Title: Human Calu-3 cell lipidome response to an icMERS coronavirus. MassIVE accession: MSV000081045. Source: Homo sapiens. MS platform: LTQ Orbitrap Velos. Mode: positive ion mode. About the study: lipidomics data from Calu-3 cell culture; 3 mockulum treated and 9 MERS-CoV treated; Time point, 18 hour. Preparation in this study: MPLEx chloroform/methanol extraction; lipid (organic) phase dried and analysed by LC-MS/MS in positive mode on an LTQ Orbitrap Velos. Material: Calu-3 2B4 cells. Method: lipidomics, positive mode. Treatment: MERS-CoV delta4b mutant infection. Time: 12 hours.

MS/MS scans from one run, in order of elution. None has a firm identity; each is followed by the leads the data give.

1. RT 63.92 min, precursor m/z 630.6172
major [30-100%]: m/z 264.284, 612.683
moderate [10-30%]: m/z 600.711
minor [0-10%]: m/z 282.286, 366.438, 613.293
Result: The ion is C42H80NO2+. This scan alone may not settle the call. Some main peaks are unassigned, so the spectrum may be mixed.

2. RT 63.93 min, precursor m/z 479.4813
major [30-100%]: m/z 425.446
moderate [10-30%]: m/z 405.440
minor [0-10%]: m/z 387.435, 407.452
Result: Best ion formula, uncertain: C32H63O2+. This scan alone may not settle the call.

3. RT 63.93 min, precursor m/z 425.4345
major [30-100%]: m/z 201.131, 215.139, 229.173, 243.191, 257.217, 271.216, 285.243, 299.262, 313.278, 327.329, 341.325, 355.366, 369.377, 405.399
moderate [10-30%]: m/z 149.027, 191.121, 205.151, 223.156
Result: Best ion formula, uncertain: C28H57O2+. This scan alone may not settle the call. Some main peaks are unassigned, so the spectrum may be mixed.

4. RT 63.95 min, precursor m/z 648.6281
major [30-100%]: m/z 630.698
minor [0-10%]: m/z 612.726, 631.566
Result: Best ion formula, uncertain: C42H82NO3+. This scan alone may not settle the call. Some main peaks are unassigned, so the spectrum may be mixed.

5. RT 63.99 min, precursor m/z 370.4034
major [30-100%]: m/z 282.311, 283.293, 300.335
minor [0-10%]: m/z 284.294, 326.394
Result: The ion is C24H52NO+. This scan alone may not settle the call. Some main peaks are unassigned, so the spectrum may be mixed.

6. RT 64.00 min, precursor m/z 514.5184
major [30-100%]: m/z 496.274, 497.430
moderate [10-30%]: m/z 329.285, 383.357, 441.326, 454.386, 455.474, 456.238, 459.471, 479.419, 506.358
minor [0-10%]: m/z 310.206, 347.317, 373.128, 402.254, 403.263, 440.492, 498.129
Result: Best ion formula, uncertain: C32H68NO3+. This scan alone may not settle the call.

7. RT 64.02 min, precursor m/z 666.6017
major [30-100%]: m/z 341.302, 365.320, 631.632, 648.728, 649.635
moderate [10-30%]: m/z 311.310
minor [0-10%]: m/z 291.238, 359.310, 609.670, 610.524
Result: Best ion formula, uncertain: C41H80NO5+. Some main peaks are unassigned, so the spectrum may be mixed.

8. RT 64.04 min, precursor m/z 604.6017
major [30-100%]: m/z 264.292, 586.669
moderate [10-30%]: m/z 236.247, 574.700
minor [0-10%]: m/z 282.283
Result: The ion is C40H78NO2+. This scan alone may not settle the call. Some main peaks are unassigned, so the spectrum may be mixed.

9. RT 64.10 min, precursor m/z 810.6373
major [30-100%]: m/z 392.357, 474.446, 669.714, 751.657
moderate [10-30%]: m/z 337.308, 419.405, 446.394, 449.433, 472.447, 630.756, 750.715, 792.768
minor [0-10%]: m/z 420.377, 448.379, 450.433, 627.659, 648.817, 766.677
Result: Best ion formula, uncertain: C47H89NO7P+. This ion alone may not settle the call. Some main peaks are unassigned, so the spectrum may be mixed.

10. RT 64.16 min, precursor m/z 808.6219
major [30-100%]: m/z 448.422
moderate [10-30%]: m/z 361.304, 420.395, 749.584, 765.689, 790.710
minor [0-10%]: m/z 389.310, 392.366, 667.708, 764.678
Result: Best ion formula, uncertain: C47H87NO7P+. This scan alone may not settle the call.

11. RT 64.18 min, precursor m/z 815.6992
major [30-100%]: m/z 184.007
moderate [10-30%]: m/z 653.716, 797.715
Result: The ion is C47H96N2O6P+. This scan alone may not settle the call.

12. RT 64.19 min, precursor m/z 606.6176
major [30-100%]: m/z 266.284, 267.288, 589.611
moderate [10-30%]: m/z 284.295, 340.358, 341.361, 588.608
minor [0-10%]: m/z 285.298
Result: Losses from the precursor: H2O to 588.608. Ion C40H80NO2+, likely [M+H]+ of C40H79NO2; structure open. (p = 0.89).
Possible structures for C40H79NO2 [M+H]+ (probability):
N-[(E,2S,3R)-3-hydroxyoctadec-4-en-2-yl]docosanamide, CCCCCCCCCCCCCC=CC(O)C(C)NC(=O)CCCCCCCCCCCCCCCCCCCCC (0.30)
other (0.70)

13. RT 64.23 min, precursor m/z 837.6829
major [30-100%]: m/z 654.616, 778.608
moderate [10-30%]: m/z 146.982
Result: Losses from the precursor: C3H9N to 778.608. Likely the lipid SM 42:1;O2 (C47H95N2O6P, [M+Na]+). (p = 0.83)

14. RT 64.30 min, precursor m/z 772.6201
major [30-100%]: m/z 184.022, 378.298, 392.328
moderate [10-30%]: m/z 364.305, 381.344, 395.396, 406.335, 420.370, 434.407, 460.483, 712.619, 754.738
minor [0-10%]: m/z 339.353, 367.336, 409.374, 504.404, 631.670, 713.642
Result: Best ion formula, uncertain: C44H87NO7P+. This scan alone may not settle the call.

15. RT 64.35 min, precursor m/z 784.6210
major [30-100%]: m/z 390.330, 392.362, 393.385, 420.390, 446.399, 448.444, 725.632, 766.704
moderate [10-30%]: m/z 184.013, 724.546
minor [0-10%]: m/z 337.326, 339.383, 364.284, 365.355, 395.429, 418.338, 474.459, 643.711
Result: Best ion formula, uncertain: C45H87NO7P+.

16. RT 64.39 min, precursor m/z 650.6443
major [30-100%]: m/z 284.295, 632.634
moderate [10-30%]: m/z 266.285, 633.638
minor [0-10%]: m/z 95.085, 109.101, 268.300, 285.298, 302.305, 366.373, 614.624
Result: Losses from the precursor: H2O to 632.634. Tentatively the lipid Cer 42:1;O2 (C42H83NO3, [M+H]+). (p = 0.66)

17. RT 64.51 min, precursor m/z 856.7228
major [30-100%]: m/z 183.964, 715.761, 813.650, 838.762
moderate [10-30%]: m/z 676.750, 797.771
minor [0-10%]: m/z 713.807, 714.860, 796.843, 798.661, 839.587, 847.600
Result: Best ion formula, uncertain: C50H98NO9+. This scan alone may not settle the call. Some main peaks are unassigned, so the spectrum may be mixed.

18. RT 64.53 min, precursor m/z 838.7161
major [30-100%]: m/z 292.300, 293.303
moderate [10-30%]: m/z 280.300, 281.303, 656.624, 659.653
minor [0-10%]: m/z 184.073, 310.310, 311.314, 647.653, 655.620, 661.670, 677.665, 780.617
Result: Tentatively the lipid HexCer 44:2;O2 (C50H95NO8, [M+H]+). (p = 0.58)

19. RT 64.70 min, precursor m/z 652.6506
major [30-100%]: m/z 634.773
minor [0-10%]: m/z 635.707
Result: Best ion formula, uncertain: C42H84NO3+. The selected precursor is its M+2 isotope peak.

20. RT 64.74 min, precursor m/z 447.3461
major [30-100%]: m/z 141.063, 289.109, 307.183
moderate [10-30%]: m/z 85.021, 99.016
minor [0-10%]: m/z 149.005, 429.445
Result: Best ion formula, uncertain: C28H47O4+. This scan alone may not settle the call. Some main peaks are unassigned, so the spectrum may be mixed.

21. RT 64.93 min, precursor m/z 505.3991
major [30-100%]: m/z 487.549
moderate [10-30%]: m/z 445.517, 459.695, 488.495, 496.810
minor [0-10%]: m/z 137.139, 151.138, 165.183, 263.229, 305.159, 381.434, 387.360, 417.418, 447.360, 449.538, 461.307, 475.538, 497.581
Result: Best ion formula, uncertain: C30H53N2O4+. This scan alone may not settle the call.

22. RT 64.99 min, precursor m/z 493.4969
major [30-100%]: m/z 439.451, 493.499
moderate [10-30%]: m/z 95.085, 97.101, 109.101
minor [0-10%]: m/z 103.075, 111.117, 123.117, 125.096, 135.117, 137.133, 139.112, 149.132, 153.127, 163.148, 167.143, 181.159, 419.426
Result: Best ion formula, uncertain: C33H65O2+. This scan alone may not settle the call. (p = 0.74)

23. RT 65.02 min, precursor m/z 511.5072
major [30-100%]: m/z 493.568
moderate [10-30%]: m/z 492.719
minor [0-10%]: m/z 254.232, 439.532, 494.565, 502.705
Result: Likely inorganic or metal-containing ion. (p = 0.65)

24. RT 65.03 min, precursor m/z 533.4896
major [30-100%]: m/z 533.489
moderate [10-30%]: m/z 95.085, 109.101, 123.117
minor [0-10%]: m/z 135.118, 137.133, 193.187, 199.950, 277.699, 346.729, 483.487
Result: Best ion formula, uncertain: C33H66NaO3+. This ion alone may not settle the call. (p = 0.73)

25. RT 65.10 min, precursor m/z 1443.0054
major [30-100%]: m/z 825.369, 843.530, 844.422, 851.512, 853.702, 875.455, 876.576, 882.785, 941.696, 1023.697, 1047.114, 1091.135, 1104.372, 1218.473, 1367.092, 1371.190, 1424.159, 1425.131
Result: Best ion formula, uncertain: C79H146NO17P2+. Some main peaks are unassigned, so the spectrum may be mixed.
